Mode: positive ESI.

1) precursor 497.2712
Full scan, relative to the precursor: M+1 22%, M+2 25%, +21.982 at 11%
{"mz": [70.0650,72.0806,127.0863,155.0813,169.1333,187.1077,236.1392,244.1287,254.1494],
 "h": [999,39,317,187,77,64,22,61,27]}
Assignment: [M+H]+ of C22H36N6O7; a weak lead is CC(NC(=O)C1CCCN1C(=O)CNC(=O)C(NC(=O)C1CCCN1C(=O)CN)C(C)C)C(=O)O or something close to it. Class: Polypeptides. Elutes at 394 s. Energy setting: 50.
Structure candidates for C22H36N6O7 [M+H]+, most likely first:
CC(NC(=O)C1CCCN1C(=O)CNC(=O)C(NC(=O)C1CCCN1C(=O)CN)C(C)C)C(=O)O: 55%
other: 45%
Assigned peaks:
70.0650 C4H8N+
127.0863 C6H11N2O+
155.0813 C7H11N2O2+
169.1333 C9H17N2O+
187.1077 C8H15N2O3+
244.1287 C10H18N3O4+

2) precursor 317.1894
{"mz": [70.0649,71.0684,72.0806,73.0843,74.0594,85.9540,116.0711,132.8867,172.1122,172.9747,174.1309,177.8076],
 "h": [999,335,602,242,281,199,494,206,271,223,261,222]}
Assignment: Ion C14H26N3O5+, likely [M+H]+ of C14H25N3O5; structure open. The selected precursor is its M+1 isotope peak. Elutes at 395 s. Energy setting: 50.

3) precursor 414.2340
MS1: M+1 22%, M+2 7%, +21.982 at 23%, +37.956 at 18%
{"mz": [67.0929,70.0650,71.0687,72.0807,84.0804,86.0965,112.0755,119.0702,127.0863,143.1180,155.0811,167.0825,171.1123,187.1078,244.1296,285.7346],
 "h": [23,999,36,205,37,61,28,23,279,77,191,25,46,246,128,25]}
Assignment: [M+H]+ of C18H31N5O6; a weak lead is CC(N)C(=O)NC(C(=O)NCC(=O)N1CCCC1C(=O)NC(C)C(=O)O)C(C)C or something close to it. Class: Polypeptides. Elutes at 395 s. Energy setting: 50.
Structure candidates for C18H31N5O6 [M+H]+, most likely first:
CC(N)C(=O)NC(C(=O)NCC(=O)N1CCCC1C(=O)NC(C)C(=O)O)C(C)C: 39%
CC(NC(=O)C1CCCN1C(=O)CNC(=O)C(C)NC(=O)C(N)C(C)C)C(=O)O (in silico): 3%
other: 58%
Assigned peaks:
70.0650 C4H8N+
72.0807 C4H10N+
86.0965 C5H12N+
127.0863 C6H11N2O+
143.1180 C7H15N2O+
155.0811 C7H11N2O2+
171.1123 C8H15N2O2+
187.1078 C8H15N2O3+
244.1296 C10H18N3O4+

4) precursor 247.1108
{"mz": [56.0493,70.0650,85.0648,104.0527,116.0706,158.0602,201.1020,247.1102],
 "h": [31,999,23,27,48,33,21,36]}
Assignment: Likely Methionylproline, CSCCC(N)C(=O)N1CCCC1C(=O)O or a close isomer (C10H18N2O3S, [M+H]+). Class: Carboxylic acids and derivatives. Elutes at 395 s. Energy setting: 50.
Structure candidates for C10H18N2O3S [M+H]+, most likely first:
Methionylproline, CSCCC(N)C(=O)N1CCCC1C(=O)O: 72%
Prolyl-Methionine, CSCCC(NC(=O)C1CCCN1)C(=O)O: 4%
other: 24%
Assigned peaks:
70.0650 C4H8N+
116.0706 C5H10NO2+
247.1102 precursor

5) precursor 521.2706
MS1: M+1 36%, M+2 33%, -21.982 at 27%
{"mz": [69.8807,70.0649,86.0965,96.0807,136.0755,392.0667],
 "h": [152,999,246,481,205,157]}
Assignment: Fragments with one fitting formula: 136.0755 C8H10NO+, 96.0807 C6H10N+, 86.0965 C5H12N+, 70.0649 C4H8N+. Often a marker: 136.0755 (tyrosine immonium), 86.0965 (leucine or isoleucine immonium), 70.0649 (proline immonium); isomers are possible. Tentative formulas, best first: C24H45N2O6S2+, score 0.09. Elutes at 395 s. Energy setting: 50.

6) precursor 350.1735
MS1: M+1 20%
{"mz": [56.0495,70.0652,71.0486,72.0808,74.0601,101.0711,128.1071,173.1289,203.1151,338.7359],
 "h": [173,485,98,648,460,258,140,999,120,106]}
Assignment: [M+H]+ of C14H27N3O5S; a weak lead is Thr-Val-Met, CSCCC(NC(=O)C(NC(=O)C(N)C(C)O)C(C)C)C(=O)O or something close to it. Class: Carboxylic acids and derivatives. Elutes at 395 s. Energy setting: 50.
Structure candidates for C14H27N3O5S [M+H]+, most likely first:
Thr-Val-Met, CSCCC(NC(=O)C(NC(=O)C(N)C(C)O)C(C)C)C(=O)O: 63%
Val-Thr-Met, CSCCC(NC(=O)C(NC(=O)C(N)C(C)C)C(C)O)C(=O)O: 5%
other: 32%
Assigned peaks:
56.0495 C3H6N+
70.0652 C4H8N+
71.0486 C4H7O+
72.0808 C4H10N+
74.0601 C3H8NO+
101.0711 C4H9N2O+
128.1071 C7H14NO+
173.1289 C8H17N2O2+

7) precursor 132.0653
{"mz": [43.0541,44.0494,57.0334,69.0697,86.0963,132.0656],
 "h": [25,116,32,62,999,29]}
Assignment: The ion is C5H10NO3+. Some main peaks are unassigned, so the spectrum may be mixed. The spectrum may be mixed. Elutes at 395 s. Energy setting: 50.

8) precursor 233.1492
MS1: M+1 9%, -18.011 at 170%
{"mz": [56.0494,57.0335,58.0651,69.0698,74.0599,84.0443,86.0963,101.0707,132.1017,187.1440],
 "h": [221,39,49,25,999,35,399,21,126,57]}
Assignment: Ion C10H21N2O4+, likely [M+H]+ of C10H20N2O4; structure open. Class: Carboxylic acids and derivatives. Elutes at 396 s. Energy setting: 50.
Structure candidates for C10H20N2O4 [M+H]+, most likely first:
Threonylleucine, CC(C)CC(NC(=O)C(N)C(C)O)C(=O)O: 30%
Thr-Ile, CCC(C)C(NC(=O)C(N)C(C)O)C(=O)O: 10%
other: 60%
Assigned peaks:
56.0494 C3H6N+
58.0651 C3H8N+
74.0599 C3H8NO+
86.0963 C5H12N+
132.1017 C6H14NO2+
187.1440 C9H19N2O2+

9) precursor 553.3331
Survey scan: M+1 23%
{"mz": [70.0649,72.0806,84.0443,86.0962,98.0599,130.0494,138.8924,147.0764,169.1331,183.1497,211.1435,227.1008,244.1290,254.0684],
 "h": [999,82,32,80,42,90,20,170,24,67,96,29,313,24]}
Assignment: [M+H]+ of C26H44N6O7; a weak lead is CC(C)CC(N)C(=O)N1CCCC1C(=O)NC(C(=O)N1CCCC1C(=O)NC(CCC(N)=O)C(=O)O)C(C)C or something close to it. Elutes at 396 s. Energy setting: 50.
Structure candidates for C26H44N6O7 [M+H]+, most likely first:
CC(C)CC(N)C(=O)N1CCCC1C(=O)NC(C(=O)N1CCCC1C(=O)NC(CCC(N)=O)C(=O)O)C(C)C: 53%
other: 47%
Assigned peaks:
70.0649 C4H8N+
72.0806 C4H10N+
86.0962 C5H12N+
98.0599 C5H8NO+
130.0494 C5H8NO3+
147.0764 C5H11N2O3+
183.1497 C10H19N2O+
211.1435 C11H19N2O2+
244.1290 C10H18N3O4+

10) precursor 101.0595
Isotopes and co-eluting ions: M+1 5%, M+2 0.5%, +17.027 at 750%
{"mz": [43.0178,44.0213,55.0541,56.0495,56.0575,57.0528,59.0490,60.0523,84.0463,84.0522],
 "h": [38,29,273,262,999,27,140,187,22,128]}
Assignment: Ion C5H9O2+, likely [M+H]+ of C5H8O2; structure open. Some main peaks are unassigned, so the spectrum may be mixed. Elutes at 396 s. Energy setting: 50.

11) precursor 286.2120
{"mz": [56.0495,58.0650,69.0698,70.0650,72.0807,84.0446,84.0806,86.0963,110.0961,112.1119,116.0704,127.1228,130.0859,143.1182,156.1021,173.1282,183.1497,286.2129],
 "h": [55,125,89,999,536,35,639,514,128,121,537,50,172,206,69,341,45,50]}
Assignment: Ion formula probably C14H28N3O3+. The spectrum may be mixed. Elutes at 397 s. Energy setting: 50.
Assigned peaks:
56.0495 C3H6N+
58.0650 C3H8N+
69.0698 C5H9+
70.0650 C4H8N+
72.0807 C4H10N+
84.0806 C5H10N+
86.0963 C5H12N+
110.0961 C7H12N+
112.1119 C7H14N+
116.0704 C5H10NO2+
127.1228 C7H15N2+
130.0859 C6H12NO2+
143.1182 C7H15N2O+
156.1021 C8H14NO2+
173.1282 C8H17N2O2+
183.1497 C10H19N2O+
286.2129 precursor

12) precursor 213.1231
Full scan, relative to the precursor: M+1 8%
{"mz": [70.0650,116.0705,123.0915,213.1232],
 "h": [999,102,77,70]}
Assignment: [M+H]+ of C10H16N2O3; a weak lead is Pro-Pro, O=C(O)C1CCCN1C(=O)C1CCCN1 or something close to it. Elutes at 398 s. Energy setting: 50.
Structure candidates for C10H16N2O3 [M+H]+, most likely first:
Pro-Pro, O=C(O)C1CCCN1C(=O)C1CCCN1: 58%
other: 42%
Assigned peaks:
70.0650 C4H8N+
116.0705 C5H10NO2+
123.0915 C7H11N2+
213.1232 precursor

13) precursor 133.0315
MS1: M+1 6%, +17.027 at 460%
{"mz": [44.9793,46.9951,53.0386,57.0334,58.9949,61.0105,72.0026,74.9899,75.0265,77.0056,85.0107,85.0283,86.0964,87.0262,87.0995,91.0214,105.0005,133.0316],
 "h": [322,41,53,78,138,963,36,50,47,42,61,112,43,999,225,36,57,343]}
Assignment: Ion C5H9O2S+, likely [M+H]+ of C5H8O2S; structure open. Elutes at 398 s. Energy setting: 50.
Structure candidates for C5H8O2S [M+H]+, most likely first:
3-methylsulfanyloxolan-2-one, CSC1CCOC1=O: 19%
other: 81%
Assigned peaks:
44.9793 CHS+
46.9951 CH3S+
53.0386 C4H5+
57.0334 C3H5O+
58.9949 C2H3S+
61.0105 C2H5S+
74.9899 C2H3OS+
75.0265 C3H7S+
77.0056 C2H5OS+
85.0107 C4H5S+
85.0283 C4H5O2+
87.0262 C4H7S+
105.0005 C3H5O2S+
133.0316 precursor

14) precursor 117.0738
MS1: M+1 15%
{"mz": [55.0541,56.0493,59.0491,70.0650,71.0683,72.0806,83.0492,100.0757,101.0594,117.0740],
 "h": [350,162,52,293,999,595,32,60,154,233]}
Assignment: The ion is C5H10NO2+. Class: Carboxylic acids and derivatives. The selected precursor is its M+1 isotope peak. Elutes at 398 s. Energy setting: 50.

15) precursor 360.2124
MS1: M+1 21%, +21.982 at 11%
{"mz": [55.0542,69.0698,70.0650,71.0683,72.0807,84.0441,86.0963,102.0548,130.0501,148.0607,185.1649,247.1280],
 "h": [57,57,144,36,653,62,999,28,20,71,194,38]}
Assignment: [M+H]+ of C16H29N3O6; a weak lead is Ile-Val-Glu, CCC(C)C(N)C(=O)NC(C(=O)NC(CCC(=O)O)C(=O)O)C(C)C or something close to it. Class: Polypeptides. Elutes at 399 s. Energy setting: 50.
Structure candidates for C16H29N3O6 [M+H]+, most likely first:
Ile-Val-Glu, CCC(C)C(N)C(=O)NC(C(=O)NC(CCC(=O)O)C(=O)O)C(C)C: 42%
Leu-Val-Glu, CC(C)CC(N)C(=O)NC(C(=O)NC(CCC(=O)O)C(=O)O)C(C)C: 6%
Val-Ile-Glu, CCC(C)C(NC(=O)C(N)C(C)C)C(=O)NC(CCC(=O)O)C(=O)O: 4%
other: 48%
Assigned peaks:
55.0542 C4H7+
69.0698 C5H9+
70.0650 C4H8N+
72.0807 C4H10N+
84.0441 C4H6NO+
86.0963 C5H12N+
148.0607 C5H10NO4+
185.1649 C10H21N2O+

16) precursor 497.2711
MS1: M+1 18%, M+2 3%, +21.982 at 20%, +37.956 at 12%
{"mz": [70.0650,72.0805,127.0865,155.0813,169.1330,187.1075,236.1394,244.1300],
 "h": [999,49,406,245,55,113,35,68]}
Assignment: [M+H]+ of C22H36N6O7; a weak lead is CC(NC(=O)C1CCCN1C(=O)CNC(=O)C(NC(=O)C1CCCN1C(=O)CN)C(C)C)C(=O)O or something close to it. Class: Polypeptides. Elutes at 399 s. Energy setting: 50.
Structure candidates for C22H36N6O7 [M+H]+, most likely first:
CC(NC(=O)C1CCCN1C(=O)CNC(=O)C(NC(=O)C1CCCN1C(=O)CN)C(C)C)C(=O)O: 55%
other: 45%
Assigned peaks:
70.0650 C4H8N+
72.0805 C4H10N+
127.0865 C6H11N2O+
155.0813 C7H11N2O2+
169.1330 C9H17N2O+
187.1075 C8H15N2O3+

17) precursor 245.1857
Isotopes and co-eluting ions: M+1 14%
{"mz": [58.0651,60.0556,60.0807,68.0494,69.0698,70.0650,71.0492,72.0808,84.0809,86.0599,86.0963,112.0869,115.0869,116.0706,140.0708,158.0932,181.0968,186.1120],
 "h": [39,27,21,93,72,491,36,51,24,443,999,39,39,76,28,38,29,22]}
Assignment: Ion C12H25N2O3+, likely [M+H]+ of C12H24N2O3; structure open. Class: Carboxylic acids and derivatives. Elutes at 399 s. Energy setting: 50.
Assigned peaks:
68.0494 C4H6N+
69.0698 C5H9+
70.0650 C4H8N+
72.0808 C4H10N+
86.0599 C4H8NO+
86.0963 C5H12N+
116.0706 C5H10NO2+

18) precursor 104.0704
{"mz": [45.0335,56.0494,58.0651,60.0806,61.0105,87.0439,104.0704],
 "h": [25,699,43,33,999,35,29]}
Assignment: Ion C4H10NO2+, likely [M+H]+ of C4H9NO2; structure open. Some main peaks are unassigned, so the spectrum may be mixed. The spectrum may be mixed. Elutes at 399 s. Energy setting: 50.

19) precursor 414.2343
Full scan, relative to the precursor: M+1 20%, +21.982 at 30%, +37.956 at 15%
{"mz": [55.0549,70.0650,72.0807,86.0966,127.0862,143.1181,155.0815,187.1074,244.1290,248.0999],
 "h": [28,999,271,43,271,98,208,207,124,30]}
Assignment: [M+H]+ of C18H31N5O6; a weak lead is CC(N)C(=O)NC(C(=O)NCC(=O)N1CCCC1C(=O)NC(C)C(=O)O)C(C)C or something close to it. Elutes at 400 s. Energy setting: 50.
Structure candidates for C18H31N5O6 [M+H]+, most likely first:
CC(N)C(=O)NC(C(=O)NCC(=O)N1CCCC1C(=O)NC(C)C(=O)O)C(C)C: 39%
CC(NC(=O)C1CCCN1C(=O)CNC(=O)C(C)NC(=O)C(N)C(C)C)C(=O)O (in silico): 3%
other: 58%
Assigned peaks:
70.0650 C4H8N+
72.0807 C4H10N+
86.0966 C5H12N+
127.0862 C6H11N2O+
143.1181 C7H15N2O+
155.0815 C7H11N2O2+
187.1074 C8H15N2O3+
244.1290 C10H18N3O4+

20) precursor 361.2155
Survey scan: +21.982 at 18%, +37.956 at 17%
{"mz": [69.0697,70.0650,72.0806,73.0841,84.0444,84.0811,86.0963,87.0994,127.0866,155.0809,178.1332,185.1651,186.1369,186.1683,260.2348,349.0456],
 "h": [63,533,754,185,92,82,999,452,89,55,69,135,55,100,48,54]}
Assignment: Ion C16H30N3O6+, likely [M+H]+ of C16H29N3O6; structure open. The selected precursor is its M+1 isotope peak. Elutes at 400 s. Energy setting: 50.

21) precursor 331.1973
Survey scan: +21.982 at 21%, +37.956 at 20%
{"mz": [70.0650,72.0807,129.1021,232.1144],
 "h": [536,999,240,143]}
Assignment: Ion formula probably C14H27N4O5+. Elutes at 400 s. Energy setting: 50.
Assigned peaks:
70.0650 C4H8N+
72.0807 C4H10N+
129.1021 C6H13N2O+

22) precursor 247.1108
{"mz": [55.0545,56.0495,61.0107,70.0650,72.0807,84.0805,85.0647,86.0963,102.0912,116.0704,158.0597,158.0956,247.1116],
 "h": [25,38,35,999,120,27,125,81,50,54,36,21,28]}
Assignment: Likely Methionylproline, CSCCC(N)C(=O)N1CCCC1C(=O)O or a close isomer (C10H18N2O3S, [M+H]+). Class: Carboxylic acids and derivatives. Elutes at 400 s. Energy setting: 50.
Structure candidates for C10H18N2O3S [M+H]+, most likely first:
Methionylproline, CSCCC(N)C(=O)N1CCCC1C(=O)O: 71%
Prolyl-Methionine, CSCCC(NC(=O)C1CCCN1)C(=O)O: 4%
other: 25%
Assigned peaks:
70.0650 C4H8N+
72.0807 C4H10N+
85.0647 C5H9O+
86.0963 C5H12N+
102.0912 C5H12NO+
116.0704 C5H10NO2+
247.1116 precursor

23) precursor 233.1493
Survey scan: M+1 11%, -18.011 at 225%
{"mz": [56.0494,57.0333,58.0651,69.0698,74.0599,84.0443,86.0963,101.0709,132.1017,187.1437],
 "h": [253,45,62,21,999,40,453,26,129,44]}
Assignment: Ion C10H21N2O4+, likely [M+H]+ of C10H20N2O4; structure open. Class: Carboxylic acids and derivatives. Elutes at 401 s. Energy setting: 50.
Structure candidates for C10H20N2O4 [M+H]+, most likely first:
Threonylleucine, CC(C)CC(NC(=O)C(N)C(C)O)C(=O)O: 30%
Thr-Ile, CCC(C)C(NC(=O)C(N)C(C)O)C(=O)O: 10%
other: 60%
Assigned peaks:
56.0494 C3H6N+
57.0333 C3H5O+
58.0651 C3H8N+
74.0599 C3H8NO+
86.0963 C5H12N+
132.1017 C6H14NO2+
187.1437 C9H19N2O2+

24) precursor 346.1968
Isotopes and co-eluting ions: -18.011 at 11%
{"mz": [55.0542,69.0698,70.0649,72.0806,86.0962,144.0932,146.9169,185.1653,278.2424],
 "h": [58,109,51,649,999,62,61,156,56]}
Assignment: Ion C15H28N3O6+, likely [M+H]+ of C15H27N3O6; structure open. This scan alone may not settle the call. Elutes at 401 s. Energy setting: 50.
Assigned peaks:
55.0542 C4H7+
69.0698 C5H9+
70.0649 C4H8N+
72.0806 C4H10N+
86.0962 C5H12N+
185.1653 C10H21N2O+

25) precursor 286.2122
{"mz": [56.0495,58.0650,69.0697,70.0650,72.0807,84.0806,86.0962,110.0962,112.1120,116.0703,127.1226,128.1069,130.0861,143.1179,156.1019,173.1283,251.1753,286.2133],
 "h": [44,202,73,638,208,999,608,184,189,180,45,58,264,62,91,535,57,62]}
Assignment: Ion formula probably C14H28N3O3+. Class: Carboxylic acids and derivatives. The spectrum may be mixed. Elutes at 402 s. Energy setting: 50.
Assigned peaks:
56.0495 C3H6N+
58.0650 C3H8N+
69.0697 C5H9+
70.0650 C4H8N+
72.0807 C4H10N+
84.0806 C5H10N+
86.0962 C5H12N+
110.0962 C7H12N+
112.1120 C7H14N+
116.0703 C5H10NO2+
127.1226 C7H15N2+
128.1069 C7H14NO+
130.0861 C6H12NO2+
143.1179 C7H15N2O+
156.1019 C8H14NO2+
173.1283 C8H17N2O2+
251.1753 C14H23N2O2+
286.2133 precursor

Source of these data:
Organism: Escherichia coli
MS platform: Thermo Orbitrap Exploris 240
Strain: clinical isolate
Time: 2 h
Dose: 4x MIC
Material: culture supernatant
Title: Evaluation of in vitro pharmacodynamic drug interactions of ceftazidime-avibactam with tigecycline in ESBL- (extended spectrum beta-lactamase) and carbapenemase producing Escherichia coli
